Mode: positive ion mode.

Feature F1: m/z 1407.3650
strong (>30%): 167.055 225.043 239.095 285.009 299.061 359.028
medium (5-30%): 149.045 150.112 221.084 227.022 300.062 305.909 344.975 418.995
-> Reads as siloxane background ion. Observed at 75.7 min.

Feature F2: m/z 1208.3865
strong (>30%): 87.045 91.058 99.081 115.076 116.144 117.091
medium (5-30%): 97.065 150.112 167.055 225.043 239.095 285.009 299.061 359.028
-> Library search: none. No formula scored well. Low-mass fragments fit 150.112 C6H16NO3+, 116.144 C7H18N+, 87.045 C4H7O2+. Observed at 75.7 min.

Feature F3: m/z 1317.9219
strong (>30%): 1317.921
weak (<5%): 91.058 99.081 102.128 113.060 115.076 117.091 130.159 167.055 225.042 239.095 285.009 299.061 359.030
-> Reads as siloxane background ion. Observed at 75.8 min.

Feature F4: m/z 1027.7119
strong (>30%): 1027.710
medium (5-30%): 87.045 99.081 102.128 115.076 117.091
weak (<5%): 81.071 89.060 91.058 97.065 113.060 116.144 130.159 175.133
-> Ion formula probably C51H104NaO18+. Observed at 75.8 min.
Fragment ions: 1027.710 precursor | 175.133 C9H19O3+ | 117.091 C6H13O2+ | 115.076 C6H11O2+ | 113.060 C6H9O2+ | 99.081 C6H11O+ | 97.065 C6H9O+ | 89.060 C4H9O2+ | 87.045 C4H7O2+ | 81.071 C6H9+

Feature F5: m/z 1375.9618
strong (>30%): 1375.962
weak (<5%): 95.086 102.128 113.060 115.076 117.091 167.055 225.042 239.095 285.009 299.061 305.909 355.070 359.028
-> Reads as siloxane background ion. Observed at 75.9 min.

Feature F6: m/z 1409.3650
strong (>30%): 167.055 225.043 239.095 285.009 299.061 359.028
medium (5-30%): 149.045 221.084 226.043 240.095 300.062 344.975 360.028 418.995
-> Reads as siloxane background ion. Observed at 75.9 min.

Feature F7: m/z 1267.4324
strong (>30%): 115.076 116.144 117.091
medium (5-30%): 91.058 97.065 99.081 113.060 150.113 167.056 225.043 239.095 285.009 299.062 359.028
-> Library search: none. No formula scored well. Low-mass fragments fit 150.113 C6H16NO3+, 116.144 C7H18N+. Observed at 75.9 min.

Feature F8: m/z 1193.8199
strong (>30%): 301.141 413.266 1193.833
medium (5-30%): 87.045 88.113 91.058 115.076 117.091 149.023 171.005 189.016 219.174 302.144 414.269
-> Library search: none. No formula scored well. Low-mass fragments fit 88.113 C5H14N+, 87.045 C4H7O2+. Observed at 75.9 min.

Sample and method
Species: Theonella swinhoei
Acquired on: Q Exactive
Study design: Extracts of whole Theonella swinhoei (yellow chemotype) sponge were compared with two Entotheonella-enriched cell fractions obtained by differential centrifugation. The aim is to link the sponge's polyketides and modified peptides to the Entotheonella symbiont.
Strain: yellow chemotype
Dataset: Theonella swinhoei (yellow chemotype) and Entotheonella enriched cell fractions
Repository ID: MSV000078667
